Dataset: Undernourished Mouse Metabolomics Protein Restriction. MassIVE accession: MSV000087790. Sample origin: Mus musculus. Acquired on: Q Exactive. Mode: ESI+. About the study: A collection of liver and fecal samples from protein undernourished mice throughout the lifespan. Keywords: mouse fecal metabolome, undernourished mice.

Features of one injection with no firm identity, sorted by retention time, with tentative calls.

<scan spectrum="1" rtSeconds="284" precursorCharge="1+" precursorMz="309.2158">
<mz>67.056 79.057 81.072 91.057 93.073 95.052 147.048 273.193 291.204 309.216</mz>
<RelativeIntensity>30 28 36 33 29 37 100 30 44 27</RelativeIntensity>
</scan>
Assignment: Neutral losses: H2O to 291.204, 2 H2O to 273.193.

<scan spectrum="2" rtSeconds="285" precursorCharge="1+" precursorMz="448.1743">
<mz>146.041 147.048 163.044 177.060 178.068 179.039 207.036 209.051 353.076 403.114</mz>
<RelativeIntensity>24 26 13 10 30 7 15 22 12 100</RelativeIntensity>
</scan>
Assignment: Neutral losses: C2H7N to 403.114. Ion formula probably C24H27NNaO6+. Another ion of the same compound would help confirm this.

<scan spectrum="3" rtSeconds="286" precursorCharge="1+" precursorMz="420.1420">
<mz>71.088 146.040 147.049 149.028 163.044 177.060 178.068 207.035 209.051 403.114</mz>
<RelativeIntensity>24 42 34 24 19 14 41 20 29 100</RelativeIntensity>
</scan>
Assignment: Neutral losses: NH3 to 403.114. Candidate ion formulas, none certain: C22H21F3NO4+ (score 0.40, explains 83%).

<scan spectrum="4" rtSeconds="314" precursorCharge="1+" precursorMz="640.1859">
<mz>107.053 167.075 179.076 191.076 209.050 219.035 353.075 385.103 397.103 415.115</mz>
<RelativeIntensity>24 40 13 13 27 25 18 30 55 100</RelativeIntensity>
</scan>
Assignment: Candidate ion formulas, none certain: C32H34NO11S+ (score 0.12, explains 97%).

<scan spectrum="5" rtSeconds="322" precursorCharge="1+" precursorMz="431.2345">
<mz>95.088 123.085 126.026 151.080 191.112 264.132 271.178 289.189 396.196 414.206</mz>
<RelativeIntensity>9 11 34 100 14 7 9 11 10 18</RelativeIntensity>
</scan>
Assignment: Neutral losses: NH3 to 414.206, H2O + NH3 to 396.196.

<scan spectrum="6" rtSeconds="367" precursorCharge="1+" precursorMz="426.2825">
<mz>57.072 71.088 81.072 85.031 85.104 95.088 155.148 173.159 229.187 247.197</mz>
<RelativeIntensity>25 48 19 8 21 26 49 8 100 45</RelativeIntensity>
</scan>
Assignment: Ion formula probably C21H41NNaO6+. Another ion of the same compound would help confirm this. Much of the strong signal is not assigned to this ion.

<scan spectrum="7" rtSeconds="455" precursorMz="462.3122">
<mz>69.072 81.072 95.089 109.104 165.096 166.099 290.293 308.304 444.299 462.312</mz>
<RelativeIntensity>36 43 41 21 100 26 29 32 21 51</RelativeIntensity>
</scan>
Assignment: Neutral losses: H2O to 444.299.

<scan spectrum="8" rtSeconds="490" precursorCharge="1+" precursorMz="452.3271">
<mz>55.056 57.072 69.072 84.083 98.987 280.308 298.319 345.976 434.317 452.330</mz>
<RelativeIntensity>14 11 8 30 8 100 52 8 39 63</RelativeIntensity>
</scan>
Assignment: Neutral losses: H2O to 434.317.
